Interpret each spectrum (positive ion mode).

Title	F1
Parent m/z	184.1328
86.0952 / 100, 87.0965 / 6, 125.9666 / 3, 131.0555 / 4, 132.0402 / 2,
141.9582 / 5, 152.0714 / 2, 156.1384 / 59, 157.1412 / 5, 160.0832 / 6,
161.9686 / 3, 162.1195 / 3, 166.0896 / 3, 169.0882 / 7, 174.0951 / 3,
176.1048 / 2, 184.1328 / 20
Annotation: C10H18NO2+; most likely C10H17NO2 as [M+H]+. No structure assigned. This scan alone may not settle the call. Elutes at 3.1 min.
Peaks: m/z 86.0952 C5H12N+; m/z 156.1384 C9H18NO+; m/z 184.1328 C10H18NO2+ (precursor)

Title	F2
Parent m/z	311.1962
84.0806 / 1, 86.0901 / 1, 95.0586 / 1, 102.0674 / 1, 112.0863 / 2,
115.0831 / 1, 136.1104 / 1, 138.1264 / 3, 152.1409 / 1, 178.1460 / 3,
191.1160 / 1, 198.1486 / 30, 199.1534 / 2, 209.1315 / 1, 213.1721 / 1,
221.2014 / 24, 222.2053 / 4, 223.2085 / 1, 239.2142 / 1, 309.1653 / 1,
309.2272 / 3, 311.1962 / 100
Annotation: Candidate ion formulas, none certain: C16H27N2O4+ (51% of fragment height). Top candidate: [M+H]+ of C16H26N2O4. Assuming C16H27N2O4+: assigned ions: 221.2014 C14H25N2+, 198.1486 C11H20NO2+, 138.1264 C9H16N+. Elutes at 3.1 min.

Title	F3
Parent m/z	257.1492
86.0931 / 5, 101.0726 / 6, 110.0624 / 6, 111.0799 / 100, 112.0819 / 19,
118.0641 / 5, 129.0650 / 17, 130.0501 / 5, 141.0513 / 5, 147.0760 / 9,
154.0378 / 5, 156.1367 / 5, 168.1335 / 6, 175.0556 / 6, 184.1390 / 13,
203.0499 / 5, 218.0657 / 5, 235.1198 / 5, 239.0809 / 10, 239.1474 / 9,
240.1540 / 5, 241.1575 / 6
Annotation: C12H21N2O4+; most likely C12H20N2O4 as [M+H]+. No structure assigned. Likely class: Carboxylic acids and derivatives. Elutes at 3.1 min.
Possible structures for C12H20N2O4 [M+H]+ (probability): N(2)-[(2E)-3-methylhex-2-enoyl]-glutamine, CCCC(C)=CC(=O)NC(CCC(N)=O)C(=O)O (0.07); C=CCCCCC(=O)NC(CCC(N)=O)C(=O)O (in silico) (0.04); other (0.89)
Peaks: m/z 111.0799 C7H11O+; m/z 118.0641 C8H8N+; m/z 129.0650 C5H9N2O2+; m/z 130.0501 C5H8NO3+; m/z 147.0760 C5H11N2O3+

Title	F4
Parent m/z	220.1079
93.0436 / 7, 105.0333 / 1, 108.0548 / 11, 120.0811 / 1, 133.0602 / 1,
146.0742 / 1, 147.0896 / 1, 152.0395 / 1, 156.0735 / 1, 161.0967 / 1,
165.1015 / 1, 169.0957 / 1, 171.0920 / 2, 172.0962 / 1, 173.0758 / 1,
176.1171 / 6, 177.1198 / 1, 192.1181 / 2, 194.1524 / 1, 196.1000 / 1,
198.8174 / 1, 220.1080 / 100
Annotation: C11H14N3O2+; most likely C11H13N3O2 as [M+H]+. No structure assigned. Elutes at 3.1 min.
Peaks: m/z 93.0436 C5H5N2+; m/z 105.0333 C7H5O+; m/z 108.0548 C5H6N3+; m/z 120.0811 C8H10N+; m/z 165.1015 C9H13N2O+; m/z 176.1171 C10H14N3+; m/z 220.1080 C11H14N3O2+ (precursor)

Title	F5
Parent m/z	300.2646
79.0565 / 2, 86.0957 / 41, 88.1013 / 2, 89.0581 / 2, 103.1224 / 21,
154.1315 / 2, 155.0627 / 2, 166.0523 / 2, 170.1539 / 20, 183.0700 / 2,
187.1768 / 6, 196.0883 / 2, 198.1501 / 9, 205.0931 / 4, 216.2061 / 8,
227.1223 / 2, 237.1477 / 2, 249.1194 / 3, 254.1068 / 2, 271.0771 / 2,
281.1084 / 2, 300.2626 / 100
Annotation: Fragments with one fitting formula: 170.1539 C10H20NO+, 103.1224 C5H15N2+, 86.0957 C5H12N+. Commonly read as 86.0957 (leucine or isoleucine immonium), though other structures fit. Candidate ion formulas, none certain: C16H34N3O2+ (45% of fragment height). Elutes at 3.1 min.

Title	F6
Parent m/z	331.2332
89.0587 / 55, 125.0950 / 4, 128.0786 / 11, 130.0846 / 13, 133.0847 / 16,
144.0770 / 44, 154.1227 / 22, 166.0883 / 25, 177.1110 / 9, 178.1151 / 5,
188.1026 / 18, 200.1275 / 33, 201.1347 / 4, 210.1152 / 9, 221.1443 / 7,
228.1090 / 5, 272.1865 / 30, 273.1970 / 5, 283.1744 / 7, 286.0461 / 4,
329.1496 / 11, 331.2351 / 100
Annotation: Fragments with one fitting formula: 154.1227 C9H16NO+, 89.0587 C4H9O2+. Commonly read as 89.0587 (polyethylene glycol unit), though other structures fit. Candidate ion formulas, none certain: C15H31N4O4+ (61% of fragment height). Elutes at 3.2 min.

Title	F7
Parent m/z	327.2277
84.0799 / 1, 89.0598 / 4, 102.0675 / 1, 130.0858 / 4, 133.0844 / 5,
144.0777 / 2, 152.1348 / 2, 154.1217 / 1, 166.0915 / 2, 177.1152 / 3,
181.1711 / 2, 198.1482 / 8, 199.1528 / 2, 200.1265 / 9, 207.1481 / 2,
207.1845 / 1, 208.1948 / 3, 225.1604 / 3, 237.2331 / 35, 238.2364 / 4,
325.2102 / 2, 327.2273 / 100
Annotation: Fragments with one fitting formula: 89.0598 C4H9O2+. Candidate ion formulas, none certain: C17H31N2O4+ (65% of fragment height). Elutes at 3.3 min.

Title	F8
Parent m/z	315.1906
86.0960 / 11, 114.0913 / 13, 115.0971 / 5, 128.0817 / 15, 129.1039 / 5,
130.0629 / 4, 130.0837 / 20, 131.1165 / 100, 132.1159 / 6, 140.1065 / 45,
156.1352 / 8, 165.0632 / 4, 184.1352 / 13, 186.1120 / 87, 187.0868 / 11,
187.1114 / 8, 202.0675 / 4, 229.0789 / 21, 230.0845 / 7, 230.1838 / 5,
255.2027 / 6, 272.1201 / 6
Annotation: Fragments with one fitting formula: 114.0913 C6H12NO+, 86.0960 C5H12N+. Elutes at 3.3 min.

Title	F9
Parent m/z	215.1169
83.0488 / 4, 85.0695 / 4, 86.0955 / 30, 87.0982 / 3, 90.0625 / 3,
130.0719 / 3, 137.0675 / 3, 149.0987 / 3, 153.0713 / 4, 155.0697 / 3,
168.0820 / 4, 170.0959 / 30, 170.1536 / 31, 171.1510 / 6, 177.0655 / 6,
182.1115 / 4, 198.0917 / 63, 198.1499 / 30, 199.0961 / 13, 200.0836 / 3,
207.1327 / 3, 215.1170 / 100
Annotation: Composition C13H15N2O+; not identified further. This scan alone may not settle the call. Elutes at 3.3 min.

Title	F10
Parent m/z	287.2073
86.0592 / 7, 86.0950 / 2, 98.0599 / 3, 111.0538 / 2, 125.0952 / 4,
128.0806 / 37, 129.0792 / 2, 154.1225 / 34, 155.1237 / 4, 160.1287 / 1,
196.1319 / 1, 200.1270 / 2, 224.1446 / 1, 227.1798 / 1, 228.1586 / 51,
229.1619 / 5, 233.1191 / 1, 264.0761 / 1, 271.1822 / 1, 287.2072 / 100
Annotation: Candidate ion formulas, none certain: C13H27N4O3+ (63% of fragment height). Top candidate: [M+H]+ of C13H26N4O3. Assuming C13H27N4O3+: assigned ions: 228.1586 C12H22NO3+, 154.1225 C9H16NO+, 128.0806 C5H10N3O+, 125.0952 C8H13O+, 98.0599 C5H8NO+, 86.0592 C4H8NO+. Elutes at 3.3 min.

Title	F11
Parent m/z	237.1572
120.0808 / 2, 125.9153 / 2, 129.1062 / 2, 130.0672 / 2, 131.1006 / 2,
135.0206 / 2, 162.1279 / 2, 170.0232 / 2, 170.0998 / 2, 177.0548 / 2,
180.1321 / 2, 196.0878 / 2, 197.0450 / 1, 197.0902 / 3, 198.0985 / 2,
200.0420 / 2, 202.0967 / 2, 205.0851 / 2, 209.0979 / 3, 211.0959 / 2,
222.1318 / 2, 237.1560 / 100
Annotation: Composition C11H22N2NaO2+; not identified further. Another ion of the same compound would help confirm this. Elutes at 3.4 min.

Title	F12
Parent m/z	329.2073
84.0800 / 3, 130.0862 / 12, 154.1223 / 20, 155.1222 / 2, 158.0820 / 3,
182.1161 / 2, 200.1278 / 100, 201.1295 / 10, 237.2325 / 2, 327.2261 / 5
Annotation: C16H29N2O5+; most likely C16H28N2O5 as [M+H]+. No structure assigned. Elutes at 3.4 min.
Peaks: m/z 130.0862 C6H12NO2+; m/z 154.1223 C9H16NO+; m/z 200.1278 C10H18NO3+

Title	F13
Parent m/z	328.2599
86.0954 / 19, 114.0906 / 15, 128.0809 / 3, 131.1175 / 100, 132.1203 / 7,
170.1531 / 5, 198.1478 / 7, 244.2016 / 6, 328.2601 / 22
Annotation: Fragments with one fitting formula: 131.1175 C6H15N2O+, 86.0954 C5H12N+. Commonly read as 86.0954 (leucine or isoleucine immonium), though other structures fit. Candidate ion formulas, none certain: C17H34N3O3+ (76% of fragment height). Elutes at 3.7 min.

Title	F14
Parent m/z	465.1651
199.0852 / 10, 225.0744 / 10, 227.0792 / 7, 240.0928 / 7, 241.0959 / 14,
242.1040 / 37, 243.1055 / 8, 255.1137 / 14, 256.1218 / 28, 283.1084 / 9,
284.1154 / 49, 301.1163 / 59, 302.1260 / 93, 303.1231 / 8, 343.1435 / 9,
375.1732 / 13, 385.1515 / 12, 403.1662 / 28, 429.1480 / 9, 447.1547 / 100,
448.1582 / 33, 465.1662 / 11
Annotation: C25H25N2O7+; most likely C25H24N2O7 as [M+H]+. No structure assigned. Elutes at 3.8 min.
Peaks: m/z 199.0852 C12H11N2O+; m/z 225.0744 C11H13O5+; m/z 241.0959 C14H13N2O2+; m/z 242.1040 C14H14N2O2+•; m/z 283.1084 C16H15N2O3+; m/z 284.1154 C16H16N2O3+•; m/z 301.1163 C16H17N2O4+; m/z 302.1260 C16H18N2O4+•; m/z 343.1435 C22H19N2O2+; m/z 403.1662 C24H23N2O4+; m/z 447.1547 C25H23N2O6+; m/z 465.1662 C25H25N2O7+ (precursor)

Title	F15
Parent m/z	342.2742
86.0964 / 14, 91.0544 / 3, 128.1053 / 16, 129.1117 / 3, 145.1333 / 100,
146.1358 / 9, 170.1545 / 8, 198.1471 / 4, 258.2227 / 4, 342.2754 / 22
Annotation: Fragments with one fitting formula: 145.1333 C7H17N2O+, 86.0964 C5H12N+. Elutes at 3.8 min.

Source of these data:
Organism or sample type: Homo sapiens
Mass spectrometer: maXis
Study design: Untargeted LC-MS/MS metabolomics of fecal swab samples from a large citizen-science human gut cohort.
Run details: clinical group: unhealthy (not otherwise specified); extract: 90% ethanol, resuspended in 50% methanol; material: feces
Dataset: AmericanGut3K dataset
